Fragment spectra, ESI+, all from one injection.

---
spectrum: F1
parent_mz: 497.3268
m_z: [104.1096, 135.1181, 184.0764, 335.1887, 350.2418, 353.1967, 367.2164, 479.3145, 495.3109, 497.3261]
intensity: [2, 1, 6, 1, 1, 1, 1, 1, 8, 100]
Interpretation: Mass differences fit H2O to 479.3145. Tentative formulas, best first: C26H45N2O7+ 0.26. RT 6.9 min.

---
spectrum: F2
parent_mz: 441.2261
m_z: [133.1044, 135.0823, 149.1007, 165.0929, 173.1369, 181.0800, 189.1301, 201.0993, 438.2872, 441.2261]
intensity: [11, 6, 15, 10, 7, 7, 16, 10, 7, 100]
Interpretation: Composition C24H34NaO6+; not identified further. This scan alone may not settle the call. RT 7.0 min.

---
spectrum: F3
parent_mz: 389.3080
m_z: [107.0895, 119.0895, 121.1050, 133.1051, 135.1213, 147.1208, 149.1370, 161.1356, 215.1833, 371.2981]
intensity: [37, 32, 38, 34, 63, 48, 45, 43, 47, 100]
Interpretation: Composition C25H41O3+; not identified further. This scan alone may not settle the call. Some main peaks are unassigned, so the spectrum may be mixed. RT 7.0 min.

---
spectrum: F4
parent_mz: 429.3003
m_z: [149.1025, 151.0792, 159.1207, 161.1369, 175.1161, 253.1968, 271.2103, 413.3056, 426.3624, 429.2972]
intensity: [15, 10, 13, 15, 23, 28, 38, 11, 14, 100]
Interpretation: Best ion formula, uncertain: C25H42NaO4+. Some main peaks are unassigned, so the spectrum may be mixed. RT 7.1 min.

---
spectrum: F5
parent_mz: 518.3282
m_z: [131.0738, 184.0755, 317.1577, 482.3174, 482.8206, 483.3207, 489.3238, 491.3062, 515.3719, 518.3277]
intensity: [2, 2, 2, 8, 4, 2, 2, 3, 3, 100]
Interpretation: Best ion formula, uncertain: C26H49NO7P+. This scan alone may not settle the call. RT 7.1 min.

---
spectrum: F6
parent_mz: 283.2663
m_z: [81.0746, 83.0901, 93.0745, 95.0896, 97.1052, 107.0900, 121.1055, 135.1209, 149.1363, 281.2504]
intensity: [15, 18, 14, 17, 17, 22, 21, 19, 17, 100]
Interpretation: Best ion formula, uncertain: C18H35O2+. Some main peaks are unassigned, so the spectrum may be mixed. RT 7.2 min.

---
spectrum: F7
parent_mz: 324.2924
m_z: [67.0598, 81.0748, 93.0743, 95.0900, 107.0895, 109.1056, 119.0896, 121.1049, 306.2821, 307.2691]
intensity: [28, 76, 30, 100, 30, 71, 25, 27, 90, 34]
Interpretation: Composition C20H38NO2+; not identified further. This scan alone may not settle the call. Some main peaks are unassigned, so the spectrum may be mixed. RT 7.3 min.

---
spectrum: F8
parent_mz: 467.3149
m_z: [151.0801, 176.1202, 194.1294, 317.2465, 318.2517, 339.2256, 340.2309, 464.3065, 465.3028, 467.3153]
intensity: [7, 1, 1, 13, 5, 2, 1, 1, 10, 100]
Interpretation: Best ion formula, uncertain: C28H44NaO4+. This scan alone may not settle the call. RT 7.3 min.

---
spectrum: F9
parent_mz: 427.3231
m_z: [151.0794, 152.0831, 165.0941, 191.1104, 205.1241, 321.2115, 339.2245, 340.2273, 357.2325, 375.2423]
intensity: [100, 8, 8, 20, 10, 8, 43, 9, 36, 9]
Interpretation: Ion C28H43O3+, likely [M+H]+ of C28H42O3; structure open. Some main peaks are unassigned, so the spectrum may be mixed. RT 7.3 min.

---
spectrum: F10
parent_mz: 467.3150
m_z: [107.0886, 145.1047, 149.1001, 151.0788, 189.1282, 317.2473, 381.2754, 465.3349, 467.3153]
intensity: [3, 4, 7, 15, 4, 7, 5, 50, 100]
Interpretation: Best ion formula, uncertain: C28H44NaO4+. This scan alone may not settle the call. RT 7.3 min.

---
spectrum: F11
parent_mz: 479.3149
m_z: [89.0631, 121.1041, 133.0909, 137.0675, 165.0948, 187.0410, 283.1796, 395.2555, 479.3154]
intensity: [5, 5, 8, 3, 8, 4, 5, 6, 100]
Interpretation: Best ion formula, uncertain: C29H44NaO4+. This scan alone may not settle the call. RT 7.6 min.

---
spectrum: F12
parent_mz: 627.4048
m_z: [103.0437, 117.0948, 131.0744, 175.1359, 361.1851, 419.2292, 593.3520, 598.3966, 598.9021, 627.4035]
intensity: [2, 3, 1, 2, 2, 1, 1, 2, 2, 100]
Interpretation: No confident match or formula. RT 7.7 min.

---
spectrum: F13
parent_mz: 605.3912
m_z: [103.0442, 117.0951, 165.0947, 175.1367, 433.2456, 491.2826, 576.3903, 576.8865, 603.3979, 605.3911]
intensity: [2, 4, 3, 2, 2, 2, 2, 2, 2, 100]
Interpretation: No annotation. RT 7.8 min.

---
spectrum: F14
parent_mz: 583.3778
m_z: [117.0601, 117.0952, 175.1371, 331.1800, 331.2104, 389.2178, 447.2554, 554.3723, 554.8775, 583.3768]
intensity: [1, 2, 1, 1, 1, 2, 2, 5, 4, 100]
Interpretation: Unassigned. RT 7.8 min.

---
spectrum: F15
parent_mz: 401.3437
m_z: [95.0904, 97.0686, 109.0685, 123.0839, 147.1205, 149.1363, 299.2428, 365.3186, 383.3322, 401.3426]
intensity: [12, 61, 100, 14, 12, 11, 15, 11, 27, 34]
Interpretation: Ion C27H45O2+, likely [M+H]+ of C27H44O2; structure open. Some main peaks are unassigned, so the spectrum may be mixed. RT 8.2 min.

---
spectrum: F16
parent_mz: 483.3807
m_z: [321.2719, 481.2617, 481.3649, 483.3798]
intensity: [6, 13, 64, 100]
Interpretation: Best ion formula, uncertain: C30H52NaO3+. This scan alone may not settle the call. RT 8.2 min.

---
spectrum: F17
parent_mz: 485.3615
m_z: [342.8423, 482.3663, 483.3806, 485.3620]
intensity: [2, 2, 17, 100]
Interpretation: Composition C29H50NaO4+; not identified further. This ion alone may not settle the call. RT 8.3 min.

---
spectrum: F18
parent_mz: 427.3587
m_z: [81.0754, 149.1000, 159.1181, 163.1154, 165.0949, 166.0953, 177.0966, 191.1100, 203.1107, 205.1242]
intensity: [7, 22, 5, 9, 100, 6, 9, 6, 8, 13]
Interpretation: Composition C29H47O2+; not identified further. This scan alone may not settle the call. Some main peaks are unassigned, so the spectrum may be mixed. RT 8.3 min.

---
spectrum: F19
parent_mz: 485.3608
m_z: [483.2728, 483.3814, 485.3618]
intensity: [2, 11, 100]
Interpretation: Composition C29H50NaO4+; not identified further. This ion alone may not settle the call. RT 8.3 min.

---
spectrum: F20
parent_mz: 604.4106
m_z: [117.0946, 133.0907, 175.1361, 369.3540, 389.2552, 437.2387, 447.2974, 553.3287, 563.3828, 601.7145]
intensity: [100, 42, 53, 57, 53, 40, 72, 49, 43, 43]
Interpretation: Best ion formula, uncertain: C28H62NO10S+. This spectrum alone may not be enough to confirm it. RT 8.6 min.

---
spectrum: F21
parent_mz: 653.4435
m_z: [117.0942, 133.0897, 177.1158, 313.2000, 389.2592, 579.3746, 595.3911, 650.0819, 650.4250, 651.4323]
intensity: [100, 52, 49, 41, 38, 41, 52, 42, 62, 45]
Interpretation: Unknown. RT 8.7 min.

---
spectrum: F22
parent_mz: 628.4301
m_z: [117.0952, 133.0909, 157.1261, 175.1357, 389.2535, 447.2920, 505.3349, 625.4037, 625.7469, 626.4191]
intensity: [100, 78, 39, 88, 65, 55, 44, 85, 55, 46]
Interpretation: Reads as siloxane background ion. This scan alone may not settle the call. RT 9.0 min.

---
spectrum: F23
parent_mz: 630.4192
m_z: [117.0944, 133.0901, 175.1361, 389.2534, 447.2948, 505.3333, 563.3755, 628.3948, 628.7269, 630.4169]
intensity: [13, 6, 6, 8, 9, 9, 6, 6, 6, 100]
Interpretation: Reads as siloxane background ion. This scan alone may not settle the call. RT 9.0 min.

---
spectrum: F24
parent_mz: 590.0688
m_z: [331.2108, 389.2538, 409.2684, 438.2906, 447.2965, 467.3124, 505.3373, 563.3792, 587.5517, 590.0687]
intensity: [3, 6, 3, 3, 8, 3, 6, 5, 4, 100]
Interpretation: Reads as inorganic or metal-containing ion. This scan alone may not settle the call. RT 10.1 min.

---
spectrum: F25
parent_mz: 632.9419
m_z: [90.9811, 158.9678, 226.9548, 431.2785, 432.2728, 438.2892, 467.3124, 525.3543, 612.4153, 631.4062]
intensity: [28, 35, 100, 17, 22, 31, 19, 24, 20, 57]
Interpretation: Reads as inorganic or metal-containing ion. This scan alone may not settle the call. RT 11.9 min.

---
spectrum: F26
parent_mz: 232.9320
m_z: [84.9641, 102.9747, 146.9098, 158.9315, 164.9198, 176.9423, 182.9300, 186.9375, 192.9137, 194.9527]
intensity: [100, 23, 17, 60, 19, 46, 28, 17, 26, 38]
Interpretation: Reads as inorganic or metal-containing ion. RT 12.5 min.

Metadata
Organism or sample type: Mus musculus
MS platform: impact
Study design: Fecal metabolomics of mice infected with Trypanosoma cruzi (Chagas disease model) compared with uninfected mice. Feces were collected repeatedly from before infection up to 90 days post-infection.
Treatment: Trypanosoma cruzi infection (CL+Luc)
Material: feces
Extract: 50% methanol
Infection phase: post
Method: LC-MS C18 positive ESI, maXis Impact
Health: Chagas disease (infected)
Latitude and longitude as deposited: 32.84 N, 117.26 W
Time: day 35 post-infection
